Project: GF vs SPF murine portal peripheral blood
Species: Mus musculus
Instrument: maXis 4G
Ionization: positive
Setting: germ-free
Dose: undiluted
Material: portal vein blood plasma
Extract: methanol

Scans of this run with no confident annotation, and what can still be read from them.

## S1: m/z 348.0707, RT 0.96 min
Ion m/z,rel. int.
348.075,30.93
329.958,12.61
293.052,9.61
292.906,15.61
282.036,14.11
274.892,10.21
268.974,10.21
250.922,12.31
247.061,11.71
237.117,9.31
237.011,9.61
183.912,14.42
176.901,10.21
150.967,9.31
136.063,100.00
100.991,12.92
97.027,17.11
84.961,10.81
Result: Best ion formula, uncertain: C10H15N5O7P+. This scan alone may not settle the call.
Candidates for C10H14N5O7P [M+H]+, with the chance of each: 0.17 adenosine 5'-monophosphate, Nc1ncnc2c1ncn2C1OC(COP(=O)(O)O)C(O)C1O; 0.83 something else
Peak assignments: 97.027 C3H3N3O+•; 247.061 C7H12N4O4P+ (loss of C3H3NO3); 348.075 precursor

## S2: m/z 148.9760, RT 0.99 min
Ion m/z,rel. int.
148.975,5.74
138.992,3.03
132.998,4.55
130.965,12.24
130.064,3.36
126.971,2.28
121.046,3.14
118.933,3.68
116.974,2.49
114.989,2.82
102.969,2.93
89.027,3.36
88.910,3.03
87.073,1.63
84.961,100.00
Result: Probably not a sample metabolite as such: iron adduct ion, FeC2H7NO3+.

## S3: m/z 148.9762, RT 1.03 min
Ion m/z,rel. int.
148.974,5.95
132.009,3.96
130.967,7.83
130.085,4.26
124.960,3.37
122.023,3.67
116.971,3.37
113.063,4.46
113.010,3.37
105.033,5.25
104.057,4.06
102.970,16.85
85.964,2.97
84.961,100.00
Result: Probably not a sample metabolite as such: iron adduct ion, FeC2H7NO3+.

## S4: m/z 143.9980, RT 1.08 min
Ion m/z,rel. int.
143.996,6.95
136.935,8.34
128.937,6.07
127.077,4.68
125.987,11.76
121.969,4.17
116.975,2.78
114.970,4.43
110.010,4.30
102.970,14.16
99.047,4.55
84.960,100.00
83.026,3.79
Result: Likely inorganic or metal-containing ion.

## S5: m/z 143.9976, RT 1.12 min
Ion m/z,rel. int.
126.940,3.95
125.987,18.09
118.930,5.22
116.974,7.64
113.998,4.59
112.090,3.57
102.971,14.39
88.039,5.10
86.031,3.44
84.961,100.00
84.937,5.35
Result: Likely inorganic or metal-containing ion.

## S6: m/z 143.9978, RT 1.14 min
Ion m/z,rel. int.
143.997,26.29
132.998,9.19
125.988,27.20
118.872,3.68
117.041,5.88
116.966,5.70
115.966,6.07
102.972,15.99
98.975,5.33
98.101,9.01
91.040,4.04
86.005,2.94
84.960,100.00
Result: Likely inorganic or metal-containing ion.

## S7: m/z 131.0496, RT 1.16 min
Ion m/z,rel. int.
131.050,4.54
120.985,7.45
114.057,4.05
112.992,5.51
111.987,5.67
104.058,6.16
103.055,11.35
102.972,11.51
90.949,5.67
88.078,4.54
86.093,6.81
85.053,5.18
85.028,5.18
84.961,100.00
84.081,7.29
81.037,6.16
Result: Best ion formula, uncertain: C9H7O+. This scan alone may not settle the call. Some main peaks are unassigned, so the spectrum may be mixed.

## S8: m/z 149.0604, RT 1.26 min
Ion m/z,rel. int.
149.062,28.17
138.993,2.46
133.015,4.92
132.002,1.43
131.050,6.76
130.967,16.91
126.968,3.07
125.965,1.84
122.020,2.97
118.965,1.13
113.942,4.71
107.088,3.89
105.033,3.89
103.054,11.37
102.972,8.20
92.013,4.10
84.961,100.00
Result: Precursor loses CH2O2 to 103.054. By mass alone: 103.054 C8H7+.

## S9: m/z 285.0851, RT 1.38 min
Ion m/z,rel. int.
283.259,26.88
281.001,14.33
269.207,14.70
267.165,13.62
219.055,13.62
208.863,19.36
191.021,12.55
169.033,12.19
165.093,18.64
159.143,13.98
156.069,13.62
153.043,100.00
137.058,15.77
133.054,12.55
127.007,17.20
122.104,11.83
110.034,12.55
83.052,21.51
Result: Precursor loses C5H8O4 to 153.043.

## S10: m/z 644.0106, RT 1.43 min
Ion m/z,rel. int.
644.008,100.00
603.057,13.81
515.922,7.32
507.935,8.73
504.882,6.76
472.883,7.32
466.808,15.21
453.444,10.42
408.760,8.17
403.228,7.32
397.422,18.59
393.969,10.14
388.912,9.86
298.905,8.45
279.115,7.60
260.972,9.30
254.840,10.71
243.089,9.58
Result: Likely inorganic or metal-containing ion.

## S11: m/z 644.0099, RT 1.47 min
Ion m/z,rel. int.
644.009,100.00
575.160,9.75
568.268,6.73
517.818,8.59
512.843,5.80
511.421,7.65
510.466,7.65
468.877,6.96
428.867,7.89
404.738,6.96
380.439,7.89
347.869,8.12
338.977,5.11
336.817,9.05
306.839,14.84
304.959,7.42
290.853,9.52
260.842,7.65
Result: Likely inorganic or metal-containing ion.

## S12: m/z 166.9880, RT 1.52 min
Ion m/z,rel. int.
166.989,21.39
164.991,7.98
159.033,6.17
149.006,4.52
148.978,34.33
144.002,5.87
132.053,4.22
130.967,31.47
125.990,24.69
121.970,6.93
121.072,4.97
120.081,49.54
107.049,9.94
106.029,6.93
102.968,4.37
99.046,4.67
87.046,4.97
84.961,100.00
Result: Likely inorganic or metal-containing ion.

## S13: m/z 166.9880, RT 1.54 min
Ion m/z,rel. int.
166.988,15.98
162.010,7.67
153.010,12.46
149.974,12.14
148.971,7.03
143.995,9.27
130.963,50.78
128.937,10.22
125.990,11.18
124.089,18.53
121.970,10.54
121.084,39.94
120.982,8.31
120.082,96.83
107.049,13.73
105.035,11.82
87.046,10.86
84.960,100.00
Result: Likely inorganic or metal-containing ion.

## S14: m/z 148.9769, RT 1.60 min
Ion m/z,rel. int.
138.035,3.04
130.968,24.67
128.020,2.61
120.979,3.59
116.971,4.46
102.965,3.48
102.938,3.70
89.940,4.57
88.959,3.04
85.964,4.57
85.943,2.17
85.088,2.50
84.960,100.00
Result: Probably not a sample metabolite as such: iron adduct ion, FeC2H7NO3+.

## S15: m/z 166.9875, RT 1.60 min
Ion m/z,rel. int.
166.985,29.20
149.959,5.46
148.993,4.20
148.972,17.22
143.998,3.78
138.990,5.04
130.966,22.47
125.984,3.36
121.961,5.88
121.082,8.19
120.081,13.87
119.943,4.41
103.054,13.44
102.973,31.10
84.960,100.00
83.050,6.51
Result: Likely inorganic or metal-containing ion.

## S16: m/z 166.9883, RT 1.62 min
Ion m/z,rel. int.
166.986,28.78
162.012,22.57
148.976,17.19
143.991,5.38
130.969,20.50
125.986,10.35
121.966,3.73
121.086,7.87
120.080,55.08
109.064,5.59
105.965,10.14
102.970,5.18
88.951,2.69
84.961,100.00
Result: Likely inorganic or metal-containing ion.

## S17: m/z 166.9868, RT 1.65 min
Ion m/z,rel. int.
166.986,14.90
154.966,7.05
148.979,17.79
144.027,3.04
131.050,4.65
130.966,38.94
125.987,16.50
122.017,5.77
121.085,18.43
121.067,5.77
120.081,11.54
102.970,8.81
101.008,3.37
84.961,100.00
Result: Likely inorganic or metal-containing ion.

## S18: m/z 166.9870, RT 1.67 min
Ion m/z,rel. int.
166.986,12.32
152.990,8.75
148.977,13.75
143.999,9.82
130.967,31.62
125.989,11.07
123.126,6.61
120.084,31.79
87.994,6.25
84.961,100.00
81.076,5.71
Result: Likely inorganic or metal-containing ion.

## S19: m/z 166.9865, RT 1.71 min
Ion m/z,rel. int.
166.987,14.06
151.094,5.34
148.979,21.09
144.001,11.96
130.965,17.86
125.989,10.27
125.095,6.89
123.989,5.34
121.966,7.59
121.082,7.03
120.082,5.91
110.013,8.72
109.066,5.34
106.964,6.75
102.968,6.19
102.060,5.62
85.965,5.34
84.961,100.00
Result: Likely inorganic or metal-containing ion.

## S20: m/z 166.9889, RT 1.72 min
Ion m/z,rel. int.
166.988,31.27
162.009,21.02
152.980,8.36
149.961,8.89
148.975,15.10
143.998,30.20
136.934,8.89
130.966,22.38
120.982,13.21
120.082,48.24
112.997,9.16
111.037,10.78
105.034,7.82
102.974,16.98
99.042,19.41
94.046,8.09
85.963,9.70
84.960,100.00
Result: Precursor loses CH2O2 + H2O to 102.974.

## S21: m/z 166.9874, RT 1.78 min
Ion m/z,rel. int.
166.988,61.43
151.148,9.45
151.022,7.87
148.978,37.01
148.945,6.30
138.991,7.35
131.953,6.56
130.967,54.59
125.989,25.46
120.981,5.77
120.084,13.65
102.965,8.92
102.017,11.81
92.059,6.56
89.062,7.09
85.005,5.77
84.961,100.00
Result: Likely inorganic or metal-containing ion.

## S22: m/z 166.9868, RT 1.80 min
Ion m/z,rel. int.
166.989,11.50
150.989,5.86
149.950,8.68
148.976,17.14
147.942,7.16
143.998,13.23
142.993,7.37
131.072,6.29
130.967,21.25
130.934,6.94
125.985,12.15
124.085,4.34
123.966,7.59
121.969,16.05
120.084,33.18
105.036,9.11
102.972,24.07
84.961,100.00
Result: Likely inorganic or metal-containing ion.

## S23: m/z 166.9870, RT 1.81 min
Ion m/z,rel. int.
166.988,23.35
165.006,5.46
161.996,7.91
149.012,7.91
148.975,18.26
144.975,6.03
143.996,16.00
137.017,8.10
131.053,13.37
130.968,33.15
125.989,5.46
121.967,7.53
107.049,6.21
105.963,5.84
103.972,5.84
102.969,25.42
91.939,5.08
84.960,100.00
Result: Likely inorganic or metal-containing ion.

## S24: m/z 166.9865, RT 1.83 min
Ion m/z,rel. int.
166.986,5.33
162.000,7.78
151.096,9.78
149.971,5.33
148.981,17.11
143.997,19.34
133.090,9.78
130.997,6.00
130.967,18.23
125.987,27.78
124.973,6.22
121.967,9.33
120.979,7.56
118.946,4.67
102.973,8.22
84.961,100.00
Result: Likely inorganic or metal-containing ion.

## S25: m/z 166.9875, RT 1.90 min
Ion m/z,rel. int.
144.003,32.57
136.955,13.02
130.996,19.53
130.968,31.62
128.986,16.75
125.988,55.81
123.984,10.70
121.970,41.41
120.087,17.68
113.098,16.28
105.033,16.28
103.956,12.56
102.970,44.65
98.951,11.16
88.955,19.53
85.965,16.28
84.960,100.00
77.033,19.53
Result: Likely inorganic or metal-containing ion.
